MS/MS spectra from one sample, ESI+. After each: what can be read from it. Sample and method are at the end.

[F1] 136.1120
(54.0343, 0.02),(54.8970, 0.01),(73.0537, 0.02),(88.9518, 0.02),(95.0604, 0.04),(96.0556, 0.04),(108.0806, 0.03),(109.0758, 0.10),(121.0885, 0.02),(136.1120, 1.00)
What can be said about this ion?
Best ion formula, uncertain: C9H14N+. Observed at 9.3 min.

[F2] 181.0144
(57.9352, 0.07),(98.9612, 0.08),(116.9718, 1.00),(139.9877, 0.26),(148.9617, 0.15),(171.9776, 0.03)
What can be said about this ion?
Reads as inorganic or metal-containing ion. (p = 0.80). Observed at 9.4 min.

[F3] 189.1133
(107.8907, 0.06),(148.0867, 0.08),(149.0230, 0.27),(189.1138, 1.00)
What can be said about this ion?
Ion formula C10H13N4+; adduct and structure open. This scan alone may not settle the call. Observed at 9.3 min.

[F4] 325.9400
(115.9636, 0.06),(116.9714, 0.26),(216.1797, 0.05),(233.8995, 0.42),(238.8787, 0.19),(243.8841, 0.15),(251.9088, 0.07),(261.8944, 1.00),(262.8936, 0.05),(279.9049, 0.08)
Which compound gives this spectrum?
Reads as inorganic or metal-containing ion. (p = 0.80). Observed at 9.5 min.

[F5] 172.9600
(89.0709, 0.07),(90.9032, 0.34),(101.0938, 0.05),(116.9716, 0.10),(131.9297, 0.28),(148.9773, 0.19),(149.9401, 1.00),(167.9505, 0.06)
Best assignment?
Reads as inorganic or metal-containing ion. (p = 0.80). Observed at 9.2 min.

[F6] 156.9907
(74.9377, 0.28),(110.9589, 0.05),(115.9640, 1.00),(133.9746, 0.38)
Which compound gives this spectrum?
Probably not a sample metabolite as such: nickel adduct ion, NiC4H7N2O+. (p = 0.84). Observed at 9.5 min.

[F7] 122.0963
(79.0543, 0.01) C6H7+,(95.0604, 0.01),(122.0963, 1.00) C8H12N+ (precursor)
Best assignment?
Ion formula C8H12N+; adduct and structure open. This scan alone may not settle the call. (p = 0.98). Observed at 9.4 min.

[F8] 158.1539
(51.9995, 0.04),(57.0702, 0.05) C4H9+,(76.9331, 0.05),(94.9434, 0.03),(102.0912, 0.50) C5H12NO+,(108.9660, 0.03),(117.9595, 0.26),(124.9167, 0.04),(135.9700, 0.09),(158.1537, 1.00) C9H20NO+ (precursor)
What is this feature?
C9H20NO+; most likely C9H19NO as [M+H]+. No structure assigned. (p = 0.89). Observed at 9.3 min.

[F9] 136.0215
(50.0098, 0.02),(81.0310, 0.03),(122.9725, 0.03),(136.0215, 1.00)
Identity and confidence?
Best ion formula, uncertain: C7H6NS+. Observed at 9.5 min.

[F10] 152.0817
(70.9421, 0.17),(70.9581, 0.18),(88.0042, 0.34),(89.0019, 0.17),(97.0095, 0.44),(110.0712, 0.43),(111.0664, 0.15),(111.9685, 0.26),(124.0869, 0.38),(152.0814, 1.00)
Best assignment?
Best ion formula, uncertain: C7H10N3O+. Observed at 9.1 min.

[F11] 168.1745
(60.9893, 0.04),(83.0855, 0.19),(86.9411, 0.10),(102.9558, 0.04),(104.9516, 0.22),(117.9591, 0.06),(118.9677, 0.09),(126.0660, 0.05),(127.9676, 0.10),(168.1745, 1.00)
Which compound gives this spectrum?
Ion formula C11H22N+; adduct and structure open. Observed at 9.5 min.

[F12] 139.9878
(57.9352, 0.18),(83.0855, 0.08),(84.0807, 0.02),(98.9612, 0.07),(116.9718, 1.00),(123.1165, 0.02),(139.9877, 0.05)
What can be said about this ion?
Reads as inorganic or metal-containing ion. This scan alone may not settle the call. (p = 0.78). Observed at 9.5 min.

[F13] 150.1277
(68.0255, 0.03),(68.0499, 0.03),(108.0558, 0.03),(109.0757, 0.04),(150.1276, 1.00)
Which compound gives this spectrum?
Best ion formula, uncertain: C10H16N+. Observed at 9.4 min.

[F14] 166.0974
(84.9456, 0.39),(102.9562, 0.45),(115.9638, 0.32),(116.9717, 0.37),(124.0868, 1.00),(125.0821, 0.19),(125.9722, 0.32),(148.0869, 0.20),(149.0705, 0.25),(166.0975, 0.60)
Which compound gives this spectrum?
C8H12N3O+; most likely C8H11N3O as [M+H]+. No structure assigned. Observed at 9.4 min.

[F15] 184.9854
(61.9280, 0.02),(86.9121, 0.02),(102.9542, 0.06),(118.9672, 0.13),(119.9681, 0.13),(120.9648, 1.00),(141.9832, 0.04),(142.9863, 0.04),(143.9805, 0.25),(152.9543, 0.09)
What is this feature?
Reads as inorganic or metal-containing ion. (p = 0.80). Observed at 9.3 min.

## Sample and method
Species: Homo sapiens
Mass spectrometer: Q Exactive
Study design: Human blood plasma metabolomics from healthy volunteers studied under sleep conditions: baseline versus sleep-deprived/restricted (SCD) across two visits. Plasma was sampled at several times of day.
Time: Visit1
Clinical group: sleep deprivation
Sampling clock time: 11:15
Extract: methanol-water (4:1)
Method: C18 positive mode Q Exactive
Material: blood plasma
Data set: ONR Primary - Human-Plasma
